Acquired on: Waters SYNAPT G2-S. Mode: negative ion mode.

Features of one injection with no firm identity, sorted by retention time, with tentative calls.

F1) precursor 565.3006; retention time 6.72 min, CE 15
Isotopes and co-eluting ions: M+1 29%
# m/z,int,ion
565.300,100.0,C30H45O10- precursor
503.300,9.8,C29H43O7- (CH2O3 lost)
389.269,5.3,C24H37O4- (C6H8O6 lost)
504.302,2.6,
390.270,2.3,
85.029,2.1,C4H5O2-
113.024,2.0,C5H5O3-
345.281,1.5,C23H37O2-
391.284,1.2,C24H39O4- (C6H6O6 lost)
431.277,1.2,C26H39O5- (C4H6O5 lost)
521.311,0.9,C29H45O8- (CO2 lost)
75.007,0.9,C2H3O3-
505.304,0.6,
What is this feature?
Ion C30H45O10-, likely [M-H]- of C30H46O10; structure open.

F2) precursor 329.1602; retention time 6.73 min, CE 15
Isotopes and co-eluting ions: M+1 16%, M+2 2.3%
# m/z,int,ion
329.160,100.0,C16H25O7- precursor
85.029,26.5,C4H5O2-
113.024,16.3,C5H5O3-
102.142,6.9,
155.092,5.8,
311.147,5.0,
149.059,4.7,
75.008,4.5,C2H3O3-
111.007,4.0,
98.024,3.9,
266.182,3.7,
71.013,3.5,C3H3O2-
103.005,3.3,
225.057,3.1,
117.035,3.0,C8H5O-
212.133,3.0,
324.248,2.9,
121.067,2.8,C8H9O-
272.871,2.8,
115.004,2.7,C4H3O4-
135.047,2.7,
179.144,2.6,C12H19O- (C4H6O6 lost)
216.101,2.6,
287.173,2.6,
312.148,2.6,
255.139,2.5,
268.164,2.5,
95.011,2.4,
129.019,2.4,C5H5O4-
236.033,2.3,
251.106,2.3,
253.049,2.3,
97.029,2.2,C5H5O2-
155.028,2.2,
211.094,2.2,
157.064,2.1,
Which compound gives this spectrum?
Tentative composition C16H25O7-.

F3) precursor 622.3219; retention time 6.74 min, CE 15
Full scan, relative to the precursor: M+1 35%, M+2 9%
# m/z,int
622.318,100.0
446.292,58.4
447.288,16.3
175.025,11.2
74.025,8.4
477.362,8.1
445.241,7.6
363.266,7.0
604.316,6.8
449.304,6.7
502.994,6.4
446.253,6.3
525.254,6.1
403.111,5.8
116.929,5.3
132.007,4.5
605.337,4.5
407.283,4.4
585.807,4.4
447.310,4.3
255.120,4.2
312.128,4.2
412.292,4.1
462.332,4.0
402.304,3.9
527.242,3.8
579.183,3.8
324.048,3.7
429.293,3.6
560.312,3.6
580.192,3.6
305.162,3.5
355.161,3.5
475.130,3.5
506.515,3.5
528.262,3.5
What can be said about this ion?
Mass differences fit C6H8O6 to 446.292. Candidate ion formulas, none certain: C32H48NO11-, score 0.25. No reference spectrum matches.

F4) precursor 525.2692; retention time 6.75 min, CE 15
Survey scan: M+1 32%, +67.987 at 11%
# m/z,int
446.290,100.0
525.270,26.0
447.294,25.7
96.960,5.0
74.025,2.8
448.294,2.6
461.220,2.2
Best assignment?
Tentative composition C27H41O10-. This scan alone may not settle the call. Much of the strong signal is not assigned to this ion.

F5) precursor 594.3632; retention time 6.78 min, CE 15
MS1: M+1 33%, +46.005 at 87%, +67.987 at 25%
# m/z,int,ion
594.363,100.0,C32H52NO9- precursor
391.285,66.5,C24H39O4-
392.290,15.5,
100.041,3.2,C4H6NO2-
202.073,3.1,C8H12NO5-
527.249,2.2,
587.021,1.9,
496.937,1.6,
170.046,1.4,
55.936,1.3,
Annotation?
Tentatively CC(=O)NC1C(OC2CCC3(C)C(C2)CC(O)C2C3CCC3(C)C(C(C)CCC(=O)O)CCC23)OC(CO)C(O)C1O or a related isomer (C32H53NO9, [M-H]-).
Chance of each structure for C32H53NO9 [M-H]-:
CC(=O)NC1C(OC2CCC3(C)C(CCC4C3CC(O)C3(C)C(C(C)CCC(=O)O)CCC43)C2)OC(CO)C(O)C1O: 16%
CC(=O)NC1C(OC2CC3C4CCC(C(C)CCC(=O)O)C4(C)CCC3C3(C)CCC(O)CC23)OC(CO)C(O)C1O: 12%
CC(=O)NC1C(OC2CCC3(C)C(C2)CC(O)C2C3CCC3(C)C(C(C)CCC(=O)O)CCC23)OC(CO)C(O)C1O: 9%
CC(=O)NC1C(OC2CC3CC(O)CCC3(C)C3CCC4(C)C(C(C)CCC(=O)O)CCC4C23)OC(CO)C(O)C1O: 9%
none of these: 54%

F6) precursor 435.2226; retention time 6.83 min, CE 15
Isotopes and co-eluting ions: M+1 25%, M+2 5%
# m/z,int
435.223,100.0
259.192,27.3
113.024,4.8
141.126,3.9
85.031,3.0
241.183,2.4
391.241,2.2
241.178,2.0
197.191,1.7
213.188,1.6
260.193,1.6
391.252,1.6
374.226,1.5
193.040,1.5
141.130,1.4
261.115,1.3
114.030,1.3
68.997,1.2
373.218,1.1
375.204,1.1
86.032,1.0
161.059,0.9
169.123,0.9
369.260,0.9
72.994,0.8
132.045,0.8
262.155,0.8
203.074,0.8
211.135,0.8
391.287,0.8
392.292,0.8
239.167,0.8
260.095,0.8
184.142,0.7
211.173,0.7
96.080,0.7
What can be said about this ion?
Mass differences fit C6H8O6 to 259.192. No formula scored well. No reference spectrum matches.

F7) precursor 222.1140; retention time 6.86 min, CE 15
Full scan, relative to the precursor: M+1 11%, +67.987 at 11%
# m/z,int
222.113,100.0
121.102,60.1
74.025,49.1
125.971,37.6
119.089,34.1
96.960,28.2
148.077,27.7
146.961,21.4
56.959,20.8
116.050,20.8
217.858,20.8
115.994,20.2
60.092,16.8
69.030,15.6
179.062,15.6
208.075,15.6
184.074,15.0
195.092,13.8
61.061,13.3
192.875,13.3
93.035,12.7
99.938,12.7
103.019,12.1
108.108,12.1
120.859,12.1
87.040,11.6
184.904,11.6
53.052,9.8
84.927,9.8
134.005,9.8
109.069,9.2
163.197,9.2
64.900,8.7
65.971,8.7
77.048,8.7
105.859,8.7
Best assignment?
Tentative composition C12H16NO3-. Much of the strong signal is not assigned to this ion.

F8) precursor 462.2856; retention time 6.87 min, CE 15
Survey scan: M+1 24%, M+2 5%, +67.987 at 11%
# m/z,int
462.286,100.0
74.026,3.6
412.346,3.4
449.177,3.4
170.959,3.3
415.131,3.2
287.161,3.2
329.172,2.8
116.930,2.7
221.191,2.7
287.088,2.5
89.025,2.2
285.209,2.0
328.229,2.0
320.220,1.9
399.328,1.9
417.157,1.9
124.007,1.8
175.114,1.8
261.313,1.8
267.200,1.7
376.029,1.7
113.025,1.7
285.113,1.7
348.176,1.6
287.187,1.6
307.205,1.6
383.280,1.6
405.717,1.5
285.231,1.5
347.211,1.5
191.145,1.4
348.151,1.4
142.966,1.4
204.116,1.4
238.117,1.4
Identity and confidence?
Tentative composition C26H40NO6-.

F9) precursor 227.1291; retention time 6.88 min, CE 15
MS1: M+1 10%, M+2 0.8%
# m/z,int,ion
149.097,100.0,C10H13O- (C2H6O3 lost)
107.038,26.0,
183.140,24.7,C11H19O2- (CO2 lost)
122.060,20.0,
52.043,17.8,
137.100,11.3,
189.994,11.3,
What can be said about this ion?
Tentative composition C12H19O4-.

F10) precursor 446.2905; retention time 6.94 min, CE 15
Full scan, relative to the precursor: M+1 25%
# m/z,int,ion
446.291,100.0,C26H40NO5- precursor
384.291,4.1,C25H38NO2- (CH2O3 lost)
382.272,2.7,
74.025,1.8,C2H4NO2-
402.301,1.7,C25H40NO3- (CO2 lost)
298.147,1.6,
403.249,1.3,C24H35O5- (C2H5N lost)
130.090,1.2,
385.296,1.2,
368.258,1.1,C24H34NO2- (C2H6O3 lost)
269.177,1.1,C15H25O4- (C11H15NO lost)
350.939,1.1,
213.153,1.0,
103.003,1.0,C3H3O4-
85.028,1.0,
187.113,0.9,C13H15O-
115.003,0.9,C4H3O4-
251.164,0.9,C15H23O3- (C11H17NO2 lost)
400.080,0.8,
253.172,0.8,
134.018,0.7,
384.280,0.7,
378.096,0.7,
130.958,0.7,
120.044,0.7,
211.131,0.7,
366.242,0.6,
401.288,0.6,
129.009,0.6,
403.288,0.6,C25H39O4- (HNCO lost)
269.171,0.6,
223.205,0.6,C15H27O-
366.293,0.5,
403.308,0.5,
201.150,0.5,C11H21O3-
272.199,0.5,
Best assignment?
Tentative composition C26H40NO5-.

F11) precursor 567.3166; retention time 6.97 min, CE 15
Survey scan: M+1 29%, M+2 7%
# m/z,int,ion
567.316,100.0,C30H47O10- precursor
391.286,7.7,C24H39O4- (C6H8O6 lost)
505.317,5.8,C29H45O7- (CH2O3 lost)
392.284,2.4,
293.136,2.2,C23H17-
113.025,2.0,C5H5O3-
462.111,2.0,
189.973,2.0,
505.330,1.8,
85.030,1.8,C4H5O2-
506.326,1.6,
507.321,1.6,
116.930,1.4,
391.260,1.1,
533.829,1.1,
523.325,1.0,C29H47O8- (CO2 lost)
511.284,0.9,
549.304,0.9,C30H45O9- (H2O lost)
393.289,0.9,
113.030,0.9,
468.855,0.8,
449.290,0.8,C26H41O6- (C4H6O4 lost)
507.288,0.8,
431.282,0.7,C26H39O5- (C4H8O5 lost)
455.235,0.7,
503.298,0.7,C29H43O7- (CH2O2 + H2O lost)
512.293,0.7,
67.018,0.7,C4H3O-
149.908,0.7,
403.287,0.7,C25H39O4- (C5H8O6 lost)
436.280,0.7,
469.126,0.7,
524.075,0.7,
472.859,0.7,
513.280,0.7,
196.039,0.6,
Which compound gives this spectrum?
Tentative composition C30H47O10-.
Chance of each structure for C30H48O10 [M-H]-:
hyodeoxycholate 6-O-(beta-glucuronate), CC(CCC(=O)O)C1CCC2C3CC(OC4OC(C(=O)O)C(O)C(O)C4O)C4CC(O)CCC4(C)C3CCC12C: 13%
chenodeoxycholoyl-24-O-(beta-glucuronate), CC(CCC(=O)OC1OC(C(=O)O)C(O)C(O)C1O)C1CCC2C3C(O)CC4CC(O)CCC4(C)C3CCC12C: 7%
deoxycholoyl-24-O-(beta-glucuronate), CC(CCC(=O)OC1OC(C(=O)O)C(O)C(O)C1O)C1CCC2C3CCC4CC(O)CCC4(C)C3CC(O)C12C: 6%
CC(CCC(=O)O)C1CCC2C3C(O)CC4CC(OC5OC(C(=O)O)C(O)C(O)C5O)CCC4(C)C3CCC12C: 5%
deoxycholic acid 3-glucuronide, CC(CCC(=O)O)C1CCC2C3CCC4CC(OC5OC(C(=O)O)C(O)C(O)C5O)CCC4(C)C3CC(O)C12C: 4%
none of these: 65%

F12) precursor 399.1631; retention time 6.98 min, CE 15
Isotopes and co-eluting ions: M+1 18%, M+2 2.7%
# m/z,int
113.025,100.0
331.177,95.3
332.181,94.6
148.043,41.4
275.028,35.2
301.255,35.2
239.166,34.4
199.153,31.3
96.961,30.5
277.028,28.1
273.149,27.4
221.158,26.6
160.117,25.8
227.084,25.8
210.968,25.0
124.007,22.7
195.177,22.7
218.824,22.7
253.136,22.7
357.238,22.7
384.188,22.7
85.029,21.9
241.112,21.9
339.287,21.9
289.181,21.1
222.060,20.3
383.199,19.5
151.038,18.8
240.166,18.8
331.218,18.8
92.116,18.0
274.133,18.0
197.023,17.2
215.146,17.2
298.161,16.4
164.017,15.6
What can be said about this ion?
The ion is C17H28NaO9-. This ion alone may not settle the call.

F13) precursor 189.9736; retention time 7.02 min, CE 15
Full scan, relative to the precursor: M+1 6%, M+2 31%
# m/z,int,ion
108.056,100.0,
126.013,96.0,C6H5ClN- (O2S lost)
106.031,64.0,C6H4NO- (HClOS lost)
Best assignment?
Ion C6H5ClNO2S-, likely [M-H]- of C6H6ClNO2S; structure open. This scan alone may not settle the call.
Chance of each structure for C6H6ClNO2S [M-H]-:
4-Chlorobenzenesulfonamide, NS(=O)(=O)c1ccc(Cl)cc1: 15%
none of these: 85%

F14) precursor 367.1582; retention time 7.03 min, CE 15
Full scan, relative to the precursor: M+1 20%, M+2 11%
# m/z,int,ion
367.158,100.0,C19H27O5S- precursor
96.960,30.3,HO4S-
149.132,16.2,C11H17-
85.030,6.5,C4H5O2-
113.025,6.4,C5H5O3-
193.121,6.1,
166.948,3.0,
221.121,3.0,C10H21O3S- (C9H6O2 lost)
266.148,2.7,
279.102,2.4,
79.957,2.4,
291.020,2.2,
261.065,1.9,
289.104,1.8,
203.104,1.7,
73.029,1.6,C3H5O2-
115.002,1.6,C4H3O4-
255.154,1.6,
298.065,1.6,
57.034,1.6,C3H5O-
198.095,1.6,
300.217,1.6,
351.123,1.6,
321.169,1.5,C18H25O5- (CH2S lost)
117.131,1.5,
175.114,1.5,C12H15O- (C7H12O4S lost)
241.033,1.5,
275.146,1.5,C17H23OS- (C2H4O4 lost)
223.127,1.4,
283.098,1.4,
285.830,1.4,
156.101,1.3,
221.224,1.3,
257.077,1.3,
306.179,1.3,
310.096,1.3,
What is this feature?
Tentatively dehydroepiandrosterone sulfate, CC12CCC3C(CC=C4CC(OS(=O)(=O)O)CCC43C)C1CCC2=O (C19H28O5S, [M-H]-).
Chance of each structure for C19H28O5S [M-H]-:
dehydroepiandrosterone sulfate, CC12CCC3C(CC=C4CC(OS(=O)(=O)O)CCC43C)C1CCC2=O: 56%
CC1CC2C(CC=C3CC(OS(=O)(=O)O)CCC32C)C2CCC(=O)C12: 12%
CC12CCCCC1=CCC1C2CCC2(COS(=O)(=O)O)C(=O)CCC12: 3%
none of these: 29%

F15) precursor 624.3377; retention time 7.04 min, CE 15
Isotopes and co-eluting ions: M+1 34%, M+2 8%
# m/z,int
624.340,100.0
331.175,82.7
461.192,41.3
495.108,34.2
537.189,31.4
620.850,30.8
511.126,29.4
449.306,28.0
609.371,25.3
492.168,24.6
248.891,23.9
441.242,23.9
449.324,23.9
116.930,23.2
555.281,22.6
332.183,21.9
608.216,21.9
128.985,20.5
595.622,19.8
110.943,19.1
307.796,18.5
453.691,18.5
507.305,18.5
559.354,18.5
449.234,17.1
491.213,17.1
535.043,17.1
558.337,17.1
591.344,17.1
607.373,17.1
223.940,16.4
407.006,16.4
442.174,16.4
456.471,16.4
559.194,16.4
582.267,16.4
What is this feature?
No formula scored well. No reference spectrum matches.

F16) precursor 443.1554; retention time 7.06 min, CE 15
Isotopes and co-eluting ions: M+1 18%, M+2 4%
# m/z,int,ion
223.134,100.0,C13H19O3-
267.124,43.8,C14H19O5- (C6H8O6 lost)
179.145,35.8,C12H19O-
224.138,14.9,
268.128,8.8,
180.148,4.5,
113.025,4.2,C5H5O3-
85.030,3.2,
177.130,2.6,
Annotation?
Tentative composition C20H27O11-.
Chance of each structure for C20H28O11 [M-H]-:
CC12CCC(C(=O)OC3OC(C(=O)O)C(O)C(O)C3O)C(CCC(=O)O)C1CCC2=O: 38%
none of these: 62%
